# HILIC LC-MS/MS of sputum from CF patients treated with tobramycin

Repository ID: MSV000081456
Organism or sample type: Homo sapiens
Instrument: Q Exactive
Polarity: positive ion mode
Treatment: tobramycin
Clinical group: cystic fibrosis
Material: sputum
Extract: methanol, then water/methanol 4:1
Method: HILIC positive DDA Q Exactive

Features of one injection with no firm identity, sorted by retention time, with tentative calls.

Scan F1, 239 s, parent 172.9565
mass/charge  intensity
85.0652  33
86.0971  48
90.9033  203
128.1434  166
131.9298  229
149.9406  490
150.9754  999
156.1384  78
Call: Reads as inorganic or metal-containing ion.

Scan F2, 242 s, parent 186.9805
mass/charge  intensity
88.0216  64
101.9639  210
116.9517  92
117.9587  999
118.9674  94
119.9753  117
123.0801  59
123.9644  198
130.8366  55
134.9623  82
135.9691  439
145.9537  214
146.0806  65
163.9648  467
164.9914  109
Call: Reads as inorganic or metal-containing ion.

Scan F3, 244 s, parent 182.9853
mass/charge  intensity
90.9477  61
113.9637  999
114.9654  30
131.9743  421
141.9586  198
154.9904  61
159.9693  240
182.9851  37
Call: Reads as inorganic or metal-containing ion.

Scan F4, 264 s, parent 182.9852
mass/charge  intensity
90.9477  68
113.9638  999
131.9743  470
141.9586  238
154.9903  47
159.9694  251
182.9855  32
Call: Reads as inorganic or metal-containing ion.

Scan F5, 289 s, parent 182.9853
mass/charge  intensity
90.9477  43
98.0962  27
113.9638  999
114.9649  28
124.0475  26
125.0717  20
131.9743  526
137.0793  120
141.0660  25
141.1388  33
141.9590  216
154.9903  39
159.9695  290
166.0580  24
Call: Reads as inorganic or metal-containing ion.

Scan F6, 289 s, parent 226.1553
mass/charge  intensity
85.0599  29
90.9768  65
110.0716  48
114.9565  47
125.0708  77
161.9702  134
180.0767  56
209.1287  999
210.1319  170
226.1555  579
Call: Ion formula C11H20N3O2+; adduct and structure open. This scan alone may not settle the call.
Annotated peaks: 110.0716: C5H8N3+ | 125.0708: C6H9N2O+ | 209.1287: C11H17N2O2+ | 226.1555: C11H20N3O2+ precursor

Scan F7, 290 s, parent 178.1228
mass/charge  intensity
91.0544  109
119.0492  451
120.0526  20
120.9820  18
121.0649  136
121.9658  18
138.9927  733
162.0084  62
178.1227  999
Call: Ion formula C11H16NO+; adduct and structure open.

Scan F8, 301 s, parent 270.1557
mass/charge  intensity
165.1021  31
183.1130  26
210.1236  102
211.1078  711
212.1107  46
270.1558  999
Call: Best ion formula, uncertain: C11H20N5O3+.
Chance of each structure for C11H19N5O3 [M+H]+: N=C(N)NCCCC1NC(=O)C2CC(O)CN2C1=O (in silico): 0.06 | CC(=O)CC1NC(=O)C(CCCN=C(N)N)NC1=O: 0.05 | other: 0.89
Annotated peaks: 165.1021: C9H13N2O+ | 210.1236: C10H16N3O2+ | 211.1078: C10H15N2O3+ | 270.1558: C11H20N5O3+ precursor

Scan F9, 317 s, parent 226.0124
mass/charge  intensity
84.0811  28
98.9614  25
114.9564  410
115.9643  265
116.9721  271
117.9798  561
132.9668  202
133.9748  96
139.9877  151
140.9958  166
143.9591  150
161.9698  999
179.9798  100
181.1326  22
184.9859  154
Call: Reads as inorganic or metal-containing ion.

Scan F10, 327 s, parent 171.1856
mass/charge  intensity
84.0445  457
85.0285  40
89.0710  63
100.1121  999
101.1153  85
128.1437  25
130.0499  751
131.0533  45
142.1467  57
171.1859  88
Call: Ion formula C10H23N2+; adduct and structure open. This scan alone may not settle the call. Much of the strong signal is not assigned to this ion.

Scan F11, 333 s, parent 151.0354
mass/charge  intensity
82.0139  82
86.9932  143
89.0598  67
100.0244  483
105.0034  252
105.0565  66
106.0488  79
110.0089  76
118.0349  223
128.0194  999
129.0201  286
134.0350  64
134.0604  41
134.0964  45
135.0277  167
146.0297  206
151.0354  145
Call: Reads as magnesium adduct ion (MgC5H7N2O2+).

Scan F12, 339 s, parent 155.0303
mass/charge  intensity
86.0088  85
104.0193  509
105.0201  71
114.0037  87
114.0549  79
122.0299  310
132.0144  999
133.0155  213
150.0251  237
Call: Reads as magnesium adduct ion (MgC4H7N2O3+).

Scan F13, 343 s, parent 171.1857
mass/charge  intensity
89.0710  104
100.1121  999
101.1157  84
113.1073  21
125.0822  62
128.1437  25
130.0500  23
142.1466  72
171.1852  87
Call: C10H23N2+; most likely C10H22N2 as [M+H]+. No structure assigned.
Annotated peaks: 100.1121: C6H14N+ | 171.1852: C10H23N2+ precursor

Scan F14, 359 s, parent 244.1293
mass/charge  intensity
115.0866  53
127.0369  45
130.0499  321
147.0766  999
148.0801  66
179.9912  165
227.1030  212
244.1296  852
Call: Likely Pro-Gln, NC(=O)CCC(NC(=O)C1CCCN1)C(=O)O or a close isomer (C10H17N3O4, [M+H]+).
Chance of each structure for C10H17N3O4 [M+H]+: Pro-Gln, NC(=O)CCC(NC(=O)C1CCCN1)C(=O)O: 0.81 | other: 0.19
Annotated peaks: 115.0866: C5H11N2O+ | 130.0499: C5H8NO3+ | 147.0766: C5H11N2O3+ | 227.1030: C10H15N2O4+ | 244.1296: C10H18N3O4+ precursor

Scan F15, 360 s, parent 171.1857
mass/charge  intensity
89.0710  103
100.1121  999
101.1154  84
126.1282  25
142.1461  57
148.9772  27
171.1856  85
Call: C10H23N2+; most likely C10H22N2 as [M+H]+. No structure assigned.
Annotated peaks: 100.1121: C6H14N+ | 171.1856: C10H23N2+ precursor

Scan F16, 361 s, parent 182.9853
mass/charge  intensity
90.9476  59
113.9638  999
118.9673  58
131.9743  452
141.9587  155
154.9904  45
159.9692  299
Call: Reads as inorganic or metal-containing ion.
